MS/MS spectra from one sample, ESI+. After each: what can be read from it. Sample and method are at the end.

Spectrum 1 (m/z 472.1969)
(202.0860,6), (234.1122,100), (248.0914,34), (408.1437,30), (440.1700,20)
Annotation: Formula candidates: C25H30NO8+, score 0.38. Elutes at 194 s.

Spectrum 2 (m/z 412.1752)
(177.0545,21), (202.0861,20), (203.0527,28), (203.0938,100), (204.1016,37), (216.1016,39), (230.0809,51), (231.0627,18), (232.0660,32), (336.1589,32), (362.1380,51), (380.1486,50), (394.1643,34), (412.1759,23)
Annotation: Likely formula C23H25NO6 ([M+H]+, ion C23H26NO6+). Elutes at 184 s.
Peak formulas, by exact mass: 412.1759 = precursor | 394.1643 = C23H24NO5+ (loss of H2O) | 380.1486 = C22H22NO5+ (loss of CH4O) | 336.1589 = C21H22NO3+ (loss of C2H4O3) | 230.0809 = C13H12NO3+ (loss of C10H14O3) | 216.1016 = C13H14NO2+ (loss of C10H12O4) | 204.1016 = C12H14NO2+ | 203.0938 = C12H13NO2+• | 202.0861 = C12H12NO2+ | 177.0545 = C10H9O3+

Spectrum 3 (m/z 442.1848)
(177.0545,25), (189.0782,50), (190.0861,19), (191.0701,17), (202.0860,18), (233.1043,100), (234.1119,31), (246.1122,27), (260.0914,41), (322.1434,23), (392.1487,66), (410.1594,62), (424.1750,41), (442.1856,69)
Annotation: Ion formula probably C24H28NO7+. This scan alone may not settle the call. Elutes at 183 s.
Candidates for C24H27NO7 [M+H]+, with the chance of each: COCCN1C(=O)C(=O)C(=C(O)c2ccc(OC)c(C)c2)C1c1cccc(OC)c1OC, p=10% | not listed, p=90%
Peak formulas, by exact mass: 442.1856 = precursor | 424.1750 = C24H26NO6+ (loss of H2O) | 410.1594 = C23H24NO6+ (loss of CH4O) | 392.1487 = C23H22NO5+ (loss of CH6O2) | 322.1434 = C20H20NO3+ (loss of C4H8O4) | 260.0914 = C14H14NO4+ (loss of C10H14O3) | 246.1122 = C14H16NO3+ (loss of C10H12O4) | 234.1119 = C13H16NO3+ | 233.1043 = C13H15NO3+• | 202.0860 = C12H12NO2+ | 191.0701 = C11H11O3+ | 190.0861 = C11H12NO2+ | 189.0782 = C11H11NO2+• | 177.0545 = C10H9O3+

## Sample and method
Organism or sample type: Stachytarpheta cayennensis
Mass spectrometer: Q Exactive
This injection: latitude and longitude as deposited: 21.59 N, 157.96 W; method: C18 reverse phase, positive mode, Q Exactive; extract: methanol-water (4:1); material: plant
Project: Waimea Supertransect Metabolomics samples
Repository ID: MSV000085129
